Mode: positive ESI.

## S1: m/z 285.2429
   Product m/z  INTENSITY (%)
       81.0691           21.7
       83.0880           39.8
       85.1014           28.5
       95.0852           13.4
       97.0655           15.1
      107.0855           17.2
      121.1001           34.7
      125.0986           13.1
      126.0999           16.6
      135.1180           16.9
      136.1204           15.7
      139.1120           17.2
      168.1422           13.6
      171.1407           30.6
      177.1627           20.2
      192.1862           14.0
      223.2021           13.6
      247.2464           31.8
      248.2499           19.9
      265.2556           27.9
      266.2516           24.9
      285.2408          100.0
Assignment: Fragments with one fitting formula: 139.1120 C9H15O+, 97.0655 C6H9O+, 95.0852 C7H11+, 85.1014 C6H13+. tR 6.4 min.

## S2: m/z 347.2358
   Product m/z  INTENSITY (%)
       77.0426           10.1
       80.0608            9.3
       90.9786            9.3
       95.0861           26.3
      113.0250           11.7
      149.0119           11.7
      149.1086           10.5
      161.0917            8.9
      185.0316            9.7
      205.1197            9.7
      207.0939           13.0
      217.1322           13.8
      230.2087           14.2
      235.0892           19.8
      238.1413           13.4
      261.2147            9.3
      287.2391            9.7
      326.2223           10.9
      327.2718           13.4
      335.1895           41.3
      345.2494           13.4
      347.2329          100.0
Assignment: Fragments with one fitting formula: 161.0917 C6H13N2O3+, 95.0861 C7H11+. tR 6.4 min.

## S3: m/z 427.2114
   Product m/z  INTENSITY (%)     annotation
       85.0288          100.0      C4H5O2+
       86.0344            6.6
      101.0956            7.4      C6H13O+
      136.1115            7.1
      261.0939            8.2
      266.2502            6.9
      269.1441            7.4
      269.9485            7.4
      271.2717            6.6
      283.1960            7.9
      285.1820            8.4
      303.1836           14.0
      307.2112           10.8
      313.7317            6.9
      321.2010           15.0
      339.2204           16.1
      367.2103            7.4
      387.2017           10.6
      417.3346           10.0
      424.3397            8.2
      425.3466            7.9
      427.2173           17.7 C25H31O6+ (precursor)
Assignment: Best ion formula, uncertain: C25H31O6+. (p = 0.57). tR 6.4 min.

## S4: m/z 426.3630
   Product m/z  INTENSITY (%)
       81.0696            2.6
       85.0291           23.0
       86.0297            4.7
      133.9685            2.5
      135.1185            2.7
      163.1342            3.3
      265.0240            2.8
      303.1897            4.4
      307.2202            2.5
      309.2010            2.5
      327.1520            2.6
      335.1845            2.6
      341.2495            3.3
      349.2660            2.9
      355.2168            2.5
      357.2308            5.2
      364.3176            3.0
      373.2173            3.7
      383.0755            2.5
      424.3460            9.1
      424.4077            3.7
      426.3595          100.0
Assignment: Fragments with one fitting formula: 85.0291 C4H5O2+, 81.0696 C6H9+. tR 6.4 min.

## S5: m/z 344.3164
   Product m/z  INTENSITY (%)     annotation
       97.1023            4.2       C7H13+
      119.0869            5.6
      163.0800            4.3
      254.2832            5.2
      266.2809           15.1
      284.2956           14.5    C18H38NO+
      285.3037            8.6
      308.2857            6.6
      308.2993            8.2
      326.3044          100.0   C20H40NO2+
      327.3085           25.6
      342.2361            6.8
      344.3136           20.0 C20H42NO3+ (precursor)
Assignment: The ion is C20H42NO3+. This scan alone may not settle the call. (p = 0.96). tR 6.4 min.

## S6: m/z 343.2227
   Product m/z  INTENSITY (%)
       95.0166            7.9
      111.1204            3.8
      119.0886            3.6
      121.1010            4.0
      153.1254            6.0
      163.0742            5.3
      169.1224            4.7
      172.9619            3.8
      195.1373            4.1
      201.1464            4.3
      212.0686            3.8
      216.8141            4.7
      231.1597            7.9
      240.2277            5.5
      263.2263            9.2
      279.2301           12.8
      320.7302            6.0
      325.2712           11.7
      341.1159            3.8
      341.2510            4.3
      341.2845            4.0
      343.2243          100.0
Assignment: Best ion formula, uncertain: C20H32NaO3+. This scan alone may not settle the call. tR 6.5 min.

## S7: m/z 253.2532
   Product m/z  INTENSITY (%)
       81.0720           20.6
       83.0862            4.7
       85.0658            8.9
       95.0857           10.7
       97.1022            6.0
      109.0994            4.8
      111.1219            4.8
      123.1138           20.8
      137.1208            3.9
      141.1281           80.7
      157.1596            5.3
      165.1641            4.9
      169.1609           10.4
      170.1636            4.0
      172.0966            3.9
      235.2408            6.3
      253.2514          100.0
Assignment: Candidate ion formulas, none certain: C17H33O+, score 0.85. Assuming C17H33O+: fragment formulas: 165.1641 C12H21+, 157.1596 C10H21O+, 141.1281 C9H17O+, 97.1022 C7H13+, 95.0857 C7H11+, 85.0658 C5H9O+, 83.0862 C6H11+. tR 6.5 min.

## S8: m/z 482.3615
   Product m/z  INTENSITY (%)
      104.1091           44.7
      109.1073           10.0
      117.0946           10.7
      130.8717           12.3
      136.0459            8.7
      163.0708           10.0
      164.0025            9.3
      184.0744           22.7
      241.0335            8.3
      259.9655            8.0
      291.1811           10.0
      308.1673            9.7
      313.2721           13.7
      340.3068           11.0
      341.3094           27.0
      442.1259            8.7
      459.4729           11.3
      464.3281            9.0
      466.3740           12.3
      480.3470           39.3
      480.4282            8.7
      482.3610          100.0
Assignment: The ion is C24H53NO6P+. This scan alone may not settle the call. tR 6.5 min.

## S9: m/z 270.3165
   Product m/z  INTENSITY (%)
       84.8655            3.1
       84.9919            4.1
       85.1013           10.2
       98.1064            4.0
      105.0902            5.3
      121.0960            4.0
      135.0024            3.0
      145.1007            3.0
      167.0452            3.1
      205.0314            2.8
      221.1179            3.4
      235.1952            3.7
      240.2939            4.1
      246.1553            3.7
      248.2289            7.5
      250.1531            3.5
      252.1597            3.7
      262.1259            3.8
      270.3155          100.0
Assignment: Best ion formula, uncertain: C18H40N+. This scan alone may not settle the call. tR 6.6 min.

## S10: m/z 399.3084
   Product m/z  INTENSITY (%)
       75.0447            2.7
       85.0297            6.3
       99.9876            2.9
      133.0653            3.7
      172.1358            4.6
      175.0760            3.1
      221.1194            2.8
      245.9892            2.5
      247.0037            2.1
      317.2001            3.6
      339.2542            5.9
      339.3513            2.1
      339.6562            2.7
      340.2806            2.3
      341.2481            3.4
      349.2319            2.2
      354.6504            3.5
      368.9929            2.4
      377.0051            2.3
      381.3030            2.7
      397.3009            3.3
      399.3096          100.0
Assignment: The ion is C21H44NaO5+. This ion alone may not settle the call. tR 6.6 min.

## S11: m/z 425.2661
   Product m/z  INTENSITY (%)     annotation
       85.0295          100.0      C4H5O2+
       99.1147            7.6
      107.0890           11.5
      144.1060           16.1
      191.1860            7.9
      211.2059            7.3     C14H27O+
      230.1880            7.0
      239.1446           10.0     C17H19O+
      269.1678            8.2
      273.2317           13.0
      283.1233            7.0
      311.1196            7.0
      315.2726            8.8
      346.2430            8.2
      367.2932           21.8
      371.1560            7.9
      404.7831            7.3
      409.3419           17.3
      422.1764            7.3
      423.2787            8.2
      423.3071           10.0
      425.2622           46.7
Assignment: Best ion formula, uncertain: C27H37O4+. This scan alone may not settle the call. (p = 0.77). tR 6.6 min.

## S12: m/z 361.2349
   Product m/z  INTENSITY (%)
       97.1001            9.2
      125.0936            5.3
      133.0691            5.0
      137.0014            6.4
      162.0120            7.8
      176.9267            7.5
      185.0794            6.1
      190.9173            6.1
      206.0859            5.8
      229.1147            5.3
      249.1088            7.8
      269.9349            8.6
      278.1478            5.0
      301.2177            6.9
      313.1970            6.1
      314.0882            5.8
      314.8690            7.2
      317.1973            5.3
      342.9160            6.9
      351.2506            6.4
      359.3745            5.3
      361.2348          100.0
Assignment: Best ion formula, uncertain: C20H34NaO4+. This ion alone may not settle the call. tR 6.6 min.

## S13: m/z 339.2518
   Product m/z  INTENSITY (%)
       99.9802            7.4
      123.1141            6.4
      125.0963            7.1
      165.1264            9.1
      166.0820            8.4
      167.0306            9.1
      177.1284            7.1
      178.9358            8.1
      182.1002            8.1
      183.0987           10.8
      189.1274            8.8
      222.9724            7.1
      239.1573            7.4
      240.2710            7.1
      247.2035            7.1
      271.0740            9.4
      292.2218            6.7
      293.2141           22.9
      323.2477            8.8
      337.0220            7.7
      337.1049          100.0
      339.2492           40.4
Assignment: Best ion formula, uncertain: C20H35O4+. This scan alone may not settle the call. Much of the strong signal is not assigned to this ion. tR 6.6 min.

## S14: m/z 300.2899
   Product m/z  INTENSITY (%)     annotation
       79.0552            1.0        C6H7+
       81.0698            1.6        C6H9+
       85.1029            2.2
       95.0849            1.9       C7H11+
       97.1021            1.4       C7H13+
      123.1188            0.8
      151.9835            0.9
      184.0696            0.7
      185.1598            0.8
      221.1150            0.9
      239.2069            0.9
      239.2336            5.8
      240.2441            1.2
      251.7933            0.7
      252.1372            0.9
      267.0516            0.8
      281.2380            1.3
      282.2787            6.9    C18H36NO+
      283.2157            1.0
      283.2648           13.5    C18H35O2+
      284.2684            1.8
      300.2901          100.0 C18H38NO2+ (precursor)
Assignment: Likely Palmitoylethanolamide, CCCCCCCCCCCCCCCC(=O)NCCO or a close isomer (C18H37NO2, [M+H]+). This scan alone may not settle the call. (p = 0.82). tR 6.6 min.
Ranked candidates for C18H37NO2 [M+H]+: 32% Palmitoylethanolamide, CCCCCCCCCCCCCCCC(=O)NCCO; 68% none of these

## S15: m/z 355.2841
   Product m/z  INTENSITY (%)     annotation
       79.0560           20.2
       81.0714           34.0
       83.0821            9.7
       95.0859           44.7       C7H11+
      121.1014           22.6       C9H13+
      123.1154           19.7
      133.1008           16.4      C10H13+
      137.1325           11.0      C10H17+
      140.1116            8.8
      147.1192           11.6
      149.1342           13.6
      161.1306           27.4
      163.1469           22.6
      165.1637           12.5      C12H21+
      167.1443            8.6     C11H19O+
      175.1468           14.3
      245.2261           60.6      C18H29+
      246.2279           29.4
      263.2371          100.0     C18H31O+
      264.2416           25.0
      337.2725           33.8
      355.2865           84.8 C21H39O4+ (precursor)
Assignment: Probably MG 18:2, C21H38O4, as [M+H]+. This scan alone may not settle the call. (p = 0.82). tR 6.6 min.

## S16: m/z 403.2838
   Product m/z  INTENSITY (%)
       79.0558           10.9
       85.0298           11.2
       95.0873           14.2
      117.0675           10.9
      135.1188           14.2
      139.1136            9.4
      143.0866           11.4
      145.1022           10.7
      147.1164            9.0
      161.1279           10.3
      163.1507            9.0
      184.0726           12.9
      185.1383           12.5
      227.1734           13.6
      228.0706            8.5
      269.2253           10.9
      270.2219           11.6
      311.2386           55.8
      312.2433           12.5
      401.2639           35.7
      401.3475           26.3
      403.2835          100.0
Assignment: Best ion formula, uncertain: C25H39O4+. tR 6.6 min.

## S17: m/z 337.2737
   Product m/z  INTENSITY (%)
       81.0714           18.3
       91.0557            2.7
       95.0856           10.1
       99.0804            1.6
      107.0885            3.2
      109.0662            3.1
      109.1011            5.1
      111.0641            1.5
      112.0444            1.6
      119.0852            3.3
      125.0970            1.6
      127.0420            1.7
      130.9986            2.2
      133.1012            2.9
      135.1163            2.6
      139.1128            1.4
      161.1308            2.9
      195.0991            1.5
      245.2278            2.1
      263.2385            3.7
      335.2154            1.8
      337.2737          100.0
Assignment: The ion is C21H37O3+. tR 6.7 min.

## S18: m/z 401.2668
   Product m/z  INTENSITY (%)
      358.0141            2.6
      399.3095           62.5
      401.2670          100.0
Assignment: The ion is C23H38NaO4+. This ion alone may not settle the call. tR 6.7 min.

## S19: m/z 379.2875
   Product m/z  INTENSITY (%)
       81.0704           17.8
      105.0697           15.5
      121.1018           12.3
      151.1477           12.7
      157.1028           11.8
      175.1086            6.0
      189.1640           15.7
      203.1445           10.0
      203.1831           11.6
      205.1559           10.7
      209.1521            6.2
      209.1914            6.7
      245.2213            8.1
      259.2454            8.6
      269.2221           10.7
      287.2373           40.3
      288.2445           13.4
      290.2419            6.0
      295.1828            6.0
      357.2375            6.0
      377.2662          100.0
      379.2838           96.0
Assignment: Fragments with one fitting formula: 151.1477 C11H19+, 121.1018 C9H13+, 105.0697 C8H9+, 81.0704 C6H9+. tR 6.7 min.

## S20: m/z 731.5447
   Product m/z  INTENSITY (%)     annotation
      337.2060            5.9
      374.2593           25.6
      374.7611           12.4
      377.2664          100.0  C21H38NaO4+
      378.2706           23.4
      551.3987            8.8
      551.8998            6.5
Assignment: The ion is C42H76NaO8+. This scan alone may not settle the call. (p = 0.92). tR 6.7 min.

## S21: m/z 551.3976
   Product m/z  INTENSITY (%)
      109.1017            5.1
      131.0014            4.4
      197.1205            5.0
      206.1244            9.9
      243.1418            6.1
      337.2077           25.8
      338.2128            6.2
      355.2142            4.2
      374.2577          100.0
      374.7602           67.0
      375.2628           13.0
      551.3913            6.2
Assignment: Best ion formula, uncertain: C31H56N2O4P+. This ion alone may not settle the call. tR 6.8 min.

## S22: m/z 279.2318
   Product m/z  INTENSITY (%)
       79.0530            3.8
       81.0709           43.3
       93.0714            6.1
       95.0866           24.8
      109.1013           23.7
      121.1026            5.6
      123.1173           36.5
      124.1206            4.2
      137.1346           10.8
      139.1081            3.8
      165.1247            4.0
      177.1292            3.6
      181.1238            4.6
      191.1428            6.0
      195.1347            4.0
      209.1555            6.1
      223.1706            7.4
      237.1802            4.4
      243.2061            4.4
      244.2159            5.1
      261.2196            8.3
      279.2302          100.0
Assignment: Mass differences fit C4H8 to 223.1706. Fragments with one fitting formula: 123.1173 C9H15+, 109.1013 C8H13+. tR 6.8 min.

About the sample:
Species: Homo sapiens
Acquired on: impact
Material: feces
Method: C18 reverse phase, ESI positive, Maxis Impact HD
Clinical group: healthy
Time: day 2
Extract: ethanol-water (9:1)
Project: Malawi Legume Study
